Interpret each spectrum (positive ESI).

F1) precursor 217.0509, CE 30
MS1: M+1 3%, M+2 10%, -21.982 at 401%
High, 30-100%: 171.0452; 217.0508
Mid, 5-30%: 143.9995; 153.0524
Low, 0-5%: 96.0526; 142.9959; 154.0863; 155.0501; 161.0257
Ion formula probably C7H14NaO4S+. Confidence 0.57. Observed at 445 s.
Assigned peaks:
153.0524: C6H10NaO3+ (loss of CH4OS)
155.0501: C6H12NaOS+ (loss of CH2O3)
171.0452: C6H12NaO2S+ (loss of CH2O2)
217.0508: precursor

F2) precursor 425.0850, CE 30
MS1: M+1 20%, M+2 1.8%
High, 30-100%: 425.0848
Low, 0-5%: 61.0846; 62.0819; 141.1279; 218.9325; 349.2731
Composition C17H22KO10+; not identified further. Another ion of the same compound would help confirm this. Observed at 445 s.

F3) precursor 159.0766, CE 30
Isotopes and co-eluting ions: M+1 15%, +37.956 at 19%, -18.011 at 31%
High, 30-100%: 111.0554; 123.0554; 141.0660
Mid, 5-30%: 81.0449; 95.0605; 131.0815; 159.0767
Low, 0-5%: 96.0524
[M+H]+ of C6H10N2O3, probably 1-(1H-imidazol-4-yl)propane-1,2,3-triol, OCC(O)C(O)c1c[nH]cn1. Confidence 0.75. Observed at 445 s.
Assigned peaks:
81.0449: C4H5N2+ (loss of C2H6O3)
95.0605: C5H7N2+ (loss of CH2O2 + H2O)
111.0554: C5H7N2O+ (loss of CH4O2)
123.0554: C6H7N2O+ (loss of 2 H2O)
131.0815: C5H11N2O2+ (loss of CO)
141.0660: C6H9N2O2+ (loss of H2O)
159.0767: precursor
Candidates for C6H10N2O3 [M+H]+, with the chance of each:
1-(1H-imidazol-4-yl)propane-1,2,3-triol, OCC(O)C(O)c1c[nH]cn1, p=0.75
none of these, p=0.25

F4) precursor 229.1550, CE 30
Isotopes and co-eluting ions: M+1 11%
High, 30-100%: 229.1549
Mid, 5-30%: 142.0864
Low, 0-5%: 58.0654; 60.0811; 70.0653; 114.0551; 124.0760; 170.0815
[M]+ of C11H21N2O3, probably Tmap, CC(C(=O)N1CCCC1C(=O)[O-])[N+](C)(C)C. Likely class: Carboxylic acids and derivatives. Confidence 0.71. Observed at 446 s.
Assigned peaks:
58.0654: C3H8N+ (loss of C8H13NO3)
60.0811: C3H10N+ protonated trimethylamine
70.0653: C4H8N+ pyrrolinium (proline/pyrrolidine immonium)
114.0551: C5H8NO2+ (loss of C6H13NO)
124.0760: C7H10NO+ (loss of C4H11NO2)
142.0864: C7H12NO2+ (loss of C4H9NO)
170.0815: C8H12NO3+ (loss of C3H9N)
229.1549: precursor
Candidates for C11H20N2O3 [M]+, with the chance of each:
Tmap, CC(C(=O)N1CCCC1C(=O)[O-])[N+](C)(C)C, p=0.71
none of these, p=0.29

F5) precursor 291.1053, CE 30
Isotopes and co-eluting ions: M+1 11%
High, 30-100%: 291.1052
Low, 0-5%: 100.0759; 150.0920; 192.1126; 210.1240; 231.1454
Composition C10H20NaO8+; not identified further. Another ion of the same compound would help confirm this. Observed at 447 s.

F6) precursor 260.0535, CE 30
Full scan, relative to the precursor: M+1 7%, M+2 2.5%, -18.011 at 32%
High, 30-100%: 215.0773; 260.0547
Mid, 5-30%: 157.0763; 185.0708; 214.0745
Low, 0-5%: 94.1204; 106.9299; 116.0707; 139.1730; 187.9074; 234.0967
Ion formula probably C6H15NO8P+. This scan alone may not settle the call. Observed at 448 s.

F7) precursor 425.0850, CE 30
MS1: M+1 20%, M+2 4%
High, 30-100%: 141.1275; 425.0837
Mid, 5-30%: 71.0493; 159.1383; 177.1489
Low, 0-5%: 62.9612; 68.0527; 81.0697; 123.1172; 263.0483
Tentatively Sinapic acid O-glucoside, COc1cc(C=CC(=O)O)cc(OC)c1OC1OC(CO)C(O)C(O)C1O or a related isomer (C17H22O10, [M+K]+). Likely class: Organooxygen compounds. Another ion of the same compound would help confirm this. Confidence 0.52. Observed at 449 s.
Assigned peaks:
71.0493: C4H7O+
81.0697: C6H9+
123.1172: C9H15+
141.1275: C9H17O+
159.1383: C9H19O2+
425.0837: precursor

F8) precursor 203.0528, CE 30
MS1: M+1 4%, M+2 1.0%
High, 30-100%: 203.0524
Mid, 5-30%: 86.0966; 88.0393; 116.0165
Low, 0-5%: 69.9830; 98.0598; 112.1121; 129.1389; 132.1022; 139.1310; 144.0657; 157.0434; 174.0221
Small ions: 98.0598 C5H8NO+. No formula scored well. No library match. Observed at 450 s.

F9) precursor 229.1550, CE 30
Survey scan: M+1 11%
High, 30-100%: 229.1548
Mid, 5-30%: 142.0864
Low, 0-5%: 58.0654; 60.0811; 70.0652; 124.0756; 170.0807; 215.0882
[M]+ of C11H21N2O3, probably Tmap, CC(C(=O)N1CCCC1C(=O)[O-])[N+](C)(C)C. Likely class: Carboxylic acids and derivatives. Confidence 0.70. Observed at 450 s.
Assigned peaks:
58.0654: C3H8N+ (loss of C8H13NO3)
60.0811: C3H10N+ protonated trimethylamine
70.0652: C4H8N+ pyrrolinium (proline/pyrrolidine immonium)
124.0756: C7H10NO+ (loss of C4H11NO2)
142.0864: C7H12NO2+ (loss of C4H9NO)
170.0807: C8H12NO3+ (loss of C3H9N)
229.1548: precursor
Candidates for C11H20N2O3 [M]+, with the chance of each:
Tmap, CC(C(=O)N1CCCC1C(=O)[O-])[N+](C)(C)C, p=0.70
none of these, p=0.30

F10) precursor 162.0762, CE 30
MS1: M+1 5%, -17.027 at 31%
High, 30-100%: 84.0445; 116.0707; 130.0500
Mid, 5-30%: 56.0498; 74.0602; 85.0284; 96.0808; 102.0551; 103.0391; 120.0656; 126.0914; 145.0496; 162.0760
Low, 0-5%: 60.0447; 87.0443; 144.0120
[M+H]+ of C6H11NO4, probably Glutamic acid gamma methyl ester, COC(=O)CCC(N)C(=O)O. Likely class: Carboxylic acids and derivatives. Confidence 0.83. Observed at 451 s.
Assigned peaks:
56.0498: C3H6N+ (loss of C3H6O4)
60.0447: C2H6NO+ (loss of C4H6O3)
74.0602: C3H8NO+ (loss of C3H4O3)
84.0445: C4H6NO+ (loss of C2H6O3)
85.0284: C4H5O2+ (loss of C2H7NO2)
87.0443: C4H7O2+ (piece *CCC(=O)OC)
102.0551: C4H8NO2+ (piece *CCC(N)C(=O)O)
103.0391: C4H7O3+ (loss of C2H5NO)
116.0707: C5H10NO2+ (loss of CH2O2)
120.0656: C4H10NO3+ (loss of C2H2O)
130.0500: C5H8NO3+ (loss of CH4O)
145.0496: C6H9O4+ (loss of NH3)
162.0760: precursor
Candidates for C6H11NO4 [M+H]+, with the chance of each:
Glutamic acid gamma methyl ester, COC(=O)CCC(N)C(=O)O, p=0.83
none of these, p=0.17

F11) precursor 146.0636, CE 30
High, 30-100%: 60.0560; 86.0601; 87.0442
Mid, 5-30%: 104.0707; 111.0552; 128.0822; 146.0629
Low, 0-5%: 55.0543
Ion formula probably C6H12NOS+. This scan alone may not settle the call. The spectrum may be mixed. Observed at 451 s.

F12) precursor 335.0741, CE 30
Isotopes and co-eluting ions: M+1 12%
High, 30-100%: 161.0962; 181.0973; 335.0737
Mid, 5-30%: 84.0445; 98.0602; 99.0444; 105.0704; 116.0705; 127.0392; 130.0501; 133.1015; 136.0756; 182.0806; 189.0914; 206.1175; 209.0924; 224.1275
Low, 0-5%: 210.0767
Ion formula probably C11H20KO9+. Another ion of the same compound would help confirm this. Observed at 453 s.

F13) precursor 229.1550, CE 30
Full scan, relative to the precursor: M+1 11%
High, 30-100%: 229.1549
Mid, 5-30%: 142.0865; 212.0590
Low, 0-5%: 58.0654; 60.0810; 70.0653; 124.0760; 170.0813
[M]+ of C11H21N2O3; best candidate, uncertain: Tmap, CC(C(=O)N1CCCC1C(=O)[O-])[N+](C)(C)C. Likely class: Carboxylic acids and derivatives. Confidence 0.68. Observed at 453 s.
Assigned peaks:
58.0654: C3H8N+ (loss of C8H13NO3)
60.0810: C3H10N+ (loss of C8H11NO3)
70.0653: C4H8N+ (loss of C7H13NO3)
124.0760: C7H10NO+ (loss of C4H11NO2)
142.0865: C7H12NO2+ (loss of C4H9NO)
170.0813: C8H12NO3+ (loss of C3H9N)
229.1549: precursor
Candidates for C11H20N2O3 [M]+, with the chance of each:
Tmap, CC(C(=O)N1CCCC1C(=O)[O-])[N+](C)(C)C, p=0.68
none of these, p=0.32

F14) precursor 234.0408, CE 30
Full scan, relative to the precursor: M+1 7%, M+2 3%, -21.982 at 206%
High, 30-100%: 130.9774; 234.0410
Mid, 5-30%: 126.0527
Ion formula probably C6H13NNaO5S+. Confidence 0.65. Observed at 453 s.
Assigned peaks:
126.0527: C4H9NNaO2+ (loss of C2H4O3S)
130.9774: C2H4NaO3S+ (loss of C4H9NO2)
234.0410: precursor
Candidates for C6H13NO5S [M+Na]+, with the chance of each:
C[N+](C)(CCS(=O)(=O)O)CC(=O)[O-] (in silico), p=0.15
none of these, p=0.85

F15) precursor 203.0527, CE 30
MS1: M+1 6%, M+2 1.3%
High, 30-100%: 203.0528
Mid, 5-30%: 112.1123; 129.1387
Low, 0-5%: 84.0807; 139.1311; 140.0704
Ion formula probably C6H12NaO6+. This scan alone may not settle the call. Observed at 454 s.

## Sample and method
Source: Arabidopsis thaliana
Instrument: Thermo Q Exactive HF hybrid Orbitrap
Material: plant tissue
Method: HILIC amide, positive mode
Study: Arabidopsis Nit1 knockout metabolomics
Repository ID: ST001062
